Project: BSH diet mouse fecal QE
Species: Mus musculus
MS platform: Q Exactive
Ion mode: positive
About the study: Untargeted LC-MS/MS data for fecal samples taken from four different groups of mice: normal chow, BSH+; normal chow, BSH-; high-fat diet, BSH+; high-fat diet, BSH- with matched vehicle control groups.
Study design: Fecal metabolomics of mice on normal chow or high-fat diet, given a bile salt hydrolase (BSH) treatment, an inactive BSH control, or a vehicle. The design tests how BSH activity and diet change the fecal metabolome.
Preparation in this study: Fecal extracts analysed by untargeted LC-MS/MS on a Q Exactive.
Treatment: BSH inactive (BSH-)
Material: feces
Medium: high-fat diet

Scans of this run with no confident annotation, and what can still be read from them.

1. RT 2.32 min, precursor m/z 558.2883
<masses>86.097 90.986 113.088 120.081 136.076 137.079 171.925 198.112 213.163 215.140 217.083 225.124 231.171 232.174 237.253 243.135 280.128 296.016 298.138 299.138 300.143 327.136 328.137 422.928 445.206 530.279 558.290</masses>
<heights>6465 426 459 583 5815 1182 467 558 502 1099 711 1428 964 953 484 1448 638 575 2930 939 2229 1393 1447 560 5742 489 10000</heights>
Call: Fragments with one fitting formula: 136.076 C8H10NO+, 120.081 C8H10N+, 86.097 C5H12N+. No formula scored well. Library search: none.

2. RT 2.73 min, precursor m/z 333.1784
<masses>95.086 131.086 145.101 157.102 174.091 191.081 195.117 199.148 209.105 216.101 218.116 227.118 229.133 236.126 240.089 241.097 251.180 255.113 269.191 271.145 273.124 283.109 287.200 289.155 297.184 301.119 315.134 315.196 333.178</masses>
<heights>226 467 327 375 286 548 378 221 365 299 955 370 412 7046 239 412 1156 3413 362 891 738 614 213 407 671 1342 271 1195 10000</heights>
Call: Likely formula C16H26N2O4 ([M+Na]+, ion C16H26N2NaO4+).

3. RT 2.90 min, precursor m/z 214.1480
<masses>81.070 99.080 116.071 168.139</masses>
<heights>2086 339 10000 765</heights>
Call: No formula scored well. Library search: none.

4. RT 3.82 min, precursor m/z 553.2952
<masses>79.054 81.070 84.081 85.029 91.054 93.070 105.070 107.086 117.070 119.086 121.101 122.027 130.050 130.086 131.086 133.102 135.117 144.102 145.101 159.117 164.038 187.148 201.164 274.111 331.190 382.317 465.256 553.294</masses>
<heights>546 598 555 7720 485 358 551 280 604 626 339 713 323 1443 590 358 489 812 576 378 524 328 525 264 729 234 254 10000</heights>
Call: Ranked ion formulas (unconfirmed): C28H45N2O7S+, score 0.59. If C28H45N2O7S+: main product ions: 331.190 C20H27O4+, 201.164 C15H21+, 187.148 C14H19+, 164.038 C5H10NO3S+, 159.117 C12H15+, 145.101 C11H13+, 144.102 C7H14NO2+, 135.117 C10H15+, 133.102 C10H13+, 131.086 C10H11+, 130.086 C6H12NO2+, 130.050 C5H8NO3+, 122.027 C3H8NO2S+, 121.101 C9H13+, 119.086 C9H11+, 117.070 C9H9+, 105.070 C8H9+, 93.070 C7H9+, 91.054 C7H7+, 85.029 C4H5O2+, 84.081 C5H10N+, 81.070 C6H9+, 79.054 C6H7+. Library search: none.

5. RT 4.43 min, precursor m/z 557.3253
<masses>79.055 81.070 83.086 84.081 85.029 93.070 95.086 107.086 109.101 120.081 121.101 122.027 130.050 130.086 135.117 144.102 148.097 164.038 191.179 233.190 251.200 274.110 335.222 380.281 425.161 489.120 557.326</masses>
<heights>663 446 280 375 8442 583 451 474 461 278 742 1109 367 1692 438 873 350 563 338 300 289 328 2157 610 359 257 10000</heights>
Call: Fragments with one fitting formula: 144.102 C7H14NO2+, 135.117 C10H15+, 130.086 C6H12NO2+, 121.101 C9H13+, 109.101 C8H13+, 107.086 C8H11+, 95.086 C7H11+, 93.070 C7H9+, 85.029 C4H5O2+, 81.070 C6H9+, 79.055 C6H7+. No formula scored well. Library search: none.

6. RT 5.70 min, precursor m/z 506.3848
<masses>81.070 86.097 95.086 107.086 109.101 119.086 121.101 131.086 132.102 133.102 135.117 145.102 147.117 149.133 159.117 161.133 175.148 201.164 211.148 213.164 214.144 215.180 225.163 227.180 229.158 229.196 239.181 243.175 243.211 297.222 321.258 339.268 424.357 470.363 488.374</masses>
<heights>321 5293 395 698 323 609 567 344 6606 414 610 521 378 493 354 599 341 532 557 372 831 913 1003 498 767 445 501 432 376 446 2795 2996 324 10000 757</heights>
<ann>"" "C5H12N+" "" "C8H11+" "" "C9H11+" "C9H13+" "" "C6H14NO2+" "C10H13+" "C10H15+" "C11H13+" "" "C11H17+" "" "C12H17+" "" "C15H21+" "C16H19+" "" "C11H20NO3+" "C16H23+" "C17H21+" "C17H23+" "C16H21O+" "C17H25+" "C18H23+" "C17H23O+" "" "" "" "" "" "C30H48NO3+ loss of 2 H2O" "C30H50NO4+ loss of H2O"</ann>
Call: Likely leucinodeoxycholic acid, CC(C)CC(NC(=O)CCC(C)C1CCC2C3CCC4CC(O)CCC4(C)C3CC(O)C12C)C(=O)O or a close isomer (C30H51NO5, [M+H]+). Class: Steroids and steroid derivatives. Estimated probability 0.73.
Chance of each structure for C30H51NO5 [M+H]+: leucinodeoxycholic acid, CC(C)CC(NC(=O)CCC(C)C1CCC2C3CCC4CC(O)CCC4(C)C3CC(O)C12C)C(=O)O (0.73); Ile-DCA, CCC(C)C(NC(=O)CCC(C)C1CCC2C3CCC4CC(O)CCC4(C)C3CC(O)C12C)C(=O)O (0.03); something else (0.24)

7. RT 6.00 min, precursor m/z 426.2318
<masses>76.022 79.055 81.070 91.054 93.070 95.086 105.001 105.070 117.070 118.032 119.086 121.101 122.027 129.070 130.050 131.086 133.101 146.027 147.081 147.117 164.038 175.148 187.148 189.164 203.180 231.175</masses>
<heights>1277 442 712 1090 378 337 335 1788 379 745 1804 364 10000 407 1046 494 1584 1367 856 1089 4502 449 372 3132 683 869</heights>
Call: Ranked ion formulas (unconfirmed): C22H36NO5S+, score 0.89. If C22H36NO5S+: peaks explained: 231.175 C16H23O+, 203.180 C15H23+, 189.164 C14H21+, 175.148 C13H19+, 164.038 C5H10NO3S+, 147.117 C11H15+, 147.081 C10H11O+, 146.027 C5H8NO2S+, 133.101 C10H13+, 131.086 C10H11+, 130.050 C5H8NO3+, 129.070 C10H9+, 122.027 C3H8NO2S+, 119.086 C9H11+, 118.032 C4H8NOS+, 105.070 C8H9+, 91.054 C7H7+, 81.070 C6H9+, 79.055 C6H7+, 76.022 C2H6NS+. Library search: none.

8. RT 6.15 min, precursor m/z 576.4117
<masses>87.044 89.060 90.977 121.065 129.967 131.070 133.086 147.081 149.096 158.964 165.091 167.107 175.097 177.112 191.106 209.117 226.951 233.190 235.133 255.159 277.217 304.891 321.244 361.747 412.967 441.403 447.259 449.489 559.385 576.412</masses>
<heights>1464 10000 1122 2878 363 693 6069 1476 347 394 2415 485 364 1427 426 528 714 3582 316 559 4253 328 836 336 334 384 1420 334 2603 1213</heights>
<ann>"C4H7O2+" "C4H9O2+" "" "C8H9O+" "" "C6H11O3+" "C6H13O3+" "C10H11O+" "" "" "C10H13O2+" "C10H15O2+" "" "C8H17O4+" "C12H15O2+" "C12H17O3+" "" "C16H25O+" "" "C14H23O4+" "C18H29O2+" "" "" "" "" "" "C22H39O9+ loss of C8H19N" "" "C30H55O9+ loss of NH3" "C30H58NO9+ precursor"</ann>
Call: Tentatively Anapoe-X-114, CC(C)(C)CC(C)(C)c1ccc(OCCOCCOCCOCCOCCOCCOCCOCCO)cc1 (C30H54O9, [M+NH4]+). Estimated probability 0.52.
Chance of each structure for C30H54O9 [M+NH4]+: Anapoe-X-114, CC(C)(C)CC(C)(C)c1ccc(OCCOCCOCCOCCOCCOCCOCCOCCO)cc1 (0.52); CCCCCCCCc1ccc(OCCOCCOCCOCCOCCOCCOCCOCCO)cc1 (0.11); something else (0.37)

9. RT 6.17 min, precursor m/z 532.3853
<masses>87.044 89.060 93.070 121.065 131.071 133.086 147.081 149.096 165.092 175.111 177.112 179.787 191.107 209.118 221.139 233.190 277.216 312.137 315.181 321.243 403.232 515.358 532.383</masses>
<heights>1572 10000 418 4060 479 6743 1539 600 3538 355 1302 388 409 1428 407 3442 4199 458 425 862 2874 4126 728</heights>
<ann>"C4H7O2+" "" "C7H9+" "C8H9O+" "C6H11O3+" "" "C10H11O+" "C10H13O+" "C10H13O2+" "" "" "" "C12H15O2+" "C12H17O3+" "" "C16H25O+ from *CCOc1ccc(C(C)(C)CC(C)(C)C)cc1" "C18H29O2+ from *CCOCCOc1ccc(C(C)(C)CC(C)(C)C)cc1" "" "C16H27O6+" "" "C20H35O8+ from *c1ccc(OCCOCCOCCOCCOCCOCCOCCO)cc1" "C28H51O8+ loss of NH3" "C28H54NO8+ precursor"</ann>
Call: Likely CC(C)(C)CC(C)(C)c1ccc(OCCOCCOCCOCCOCCOCCOCCO)cc1 (C28H50O8, [M+NH4]+). Class: Benzene and substituted derivatives. Estimated probability 0.78.
Chance of each structure for C28H50O8 [M+NH4]+: CC(C)(C)CC(C)(C)c1ccc(OCCOCCOCCOCCOCCOCCOCCO)cc1 (0.78); something else (0.22)
